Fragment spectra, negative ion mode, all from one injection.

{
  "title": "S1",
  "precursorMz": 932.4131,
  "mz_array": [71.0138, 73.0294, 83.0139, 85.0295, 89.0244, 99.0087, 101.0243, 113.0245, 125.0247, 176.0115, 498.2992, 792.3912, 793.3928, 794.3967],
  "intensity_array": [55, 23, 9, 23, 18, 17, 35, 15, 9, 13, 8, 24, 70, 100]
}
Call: By mass alone: 125.0247 C6H5O3-, 113.0245 C5H5O3-, 101.0243 C4H5O3-, 99.0087 C4H3O3-, 89.0244 C3H5O3-, 85.0295 C4H5O2-, 83.0139 C4H3O2-, 73.0294 C3H5O2-, 71.0138 C3H3O2-. Collision energy 27.5.

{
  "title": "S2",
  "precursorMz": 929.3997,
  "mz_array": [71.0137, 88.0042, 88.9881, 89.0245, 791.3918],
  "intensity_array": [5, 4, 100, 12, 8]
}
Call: By mass alone: 89.0245 C3H5O3-, 71.0137 C3H3O2-. Collision energy 27.5.

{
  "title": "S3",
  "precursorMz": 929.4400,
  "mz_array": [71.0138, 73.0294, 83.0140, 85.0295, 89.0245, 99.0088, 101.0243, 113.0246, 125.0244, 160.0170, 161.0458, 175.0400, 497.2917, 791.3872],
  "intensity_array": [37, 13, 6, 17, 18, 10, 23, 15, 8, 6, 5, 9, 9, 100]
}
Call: Ion formula probably C45H69O20-. Class: Steroids and steroid derivatives. (p = 0.82). Collision energy 27.5.
Annotated peaks: 71.0138 = C3H3O2- | 73.0294 = C3H5O2- | 83.0140 = C4H3O2- | 85.0295 = C4H5O2- | 89.0245 = C3H5O3- | 99.0088 = C4H3O3- | 101.0243 = C4H5O3- | 113.0246 = C5H5O3- | 125.0244 = C6H5O3- | 161.0458 = C6H9O5- | 175.0400 = C10H7O3- | 497.2917 = C30H41O6- | 791.3872 = C41H59O15-

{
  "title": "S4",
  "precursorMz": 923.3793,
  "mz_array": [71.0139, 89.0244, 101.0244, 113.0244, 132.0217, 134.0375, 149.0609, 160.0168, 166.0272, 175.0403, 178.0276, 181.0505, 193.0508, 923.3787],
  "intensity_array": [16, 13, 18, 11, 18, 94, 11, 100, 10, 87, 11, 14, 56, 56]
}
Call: By mass alone: 113.0244 C5H5O3-, 101.0244 C4H5O3-, 89.0244 C3H5O3-, 71.0139 C3H3O2-. Collision energy 27.5.

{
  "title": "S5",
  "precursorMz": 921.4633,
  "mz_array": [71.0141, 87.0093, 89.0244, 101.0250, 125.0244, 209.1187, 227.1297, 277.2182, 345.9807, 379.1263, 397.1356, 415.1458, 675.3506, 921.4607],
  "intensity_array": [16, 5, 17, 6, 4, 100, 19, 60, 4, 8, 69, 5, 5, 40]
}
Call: By mass alone: 101.0250 C4H5O3-, 89.0244 C3H5O3-, 71.0141 C3H3O2-. Collision energy 27.5.

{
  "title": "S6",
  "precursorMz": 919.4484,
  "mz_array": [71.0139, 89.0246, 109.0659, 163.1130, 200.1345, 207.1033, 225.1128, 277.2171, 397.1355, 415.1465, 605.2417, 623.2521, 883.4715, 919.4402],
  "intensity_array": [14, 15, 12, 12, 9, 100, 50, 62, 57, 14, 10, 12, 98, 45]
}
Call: Losses from the precursor: HCl to 883.4715. By mass alone: 163.1130 C11H15O-, 109.0659 C7H9O-, 89.0246 C3H5O3-, 71.0139 C3H3O2-. Collision energy 27.5.

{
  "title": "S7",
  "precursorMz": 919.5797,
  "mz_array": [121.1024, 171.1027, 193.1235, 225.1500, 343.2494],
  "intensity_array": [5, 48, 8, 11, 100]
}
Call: By mass alone: 171.1027 C9H15O3-, 121.1024 C9H13-. Collision energy 27.5.

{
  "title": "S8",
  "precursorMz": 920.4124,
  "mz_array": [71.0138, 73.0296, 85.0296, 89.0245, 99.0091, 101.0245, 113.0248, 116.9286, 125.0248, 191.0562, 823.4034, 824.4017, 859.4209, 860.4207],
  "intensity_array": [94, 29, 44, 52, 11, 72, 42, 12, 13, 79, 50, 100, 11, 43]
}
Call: By mass alone: 125.0248 C6H5O3-, 113.0248 C5H5O3-, 101.0245 C4H5O3-, 99.0091 C4H3O3-, 89.0245 C3H5O3-, 85.0296 C4H5O2-, 73.0296 C3H5O2-, 71.0138 C3H3O2-. Collision energy 27.5.

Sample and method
Study organism: Crataegus pinnatifida
Mass spectrometer: Q Exactive
Project: Reference metabolome of Crataegus pinnatifida, several tissues, redundant spectra removed
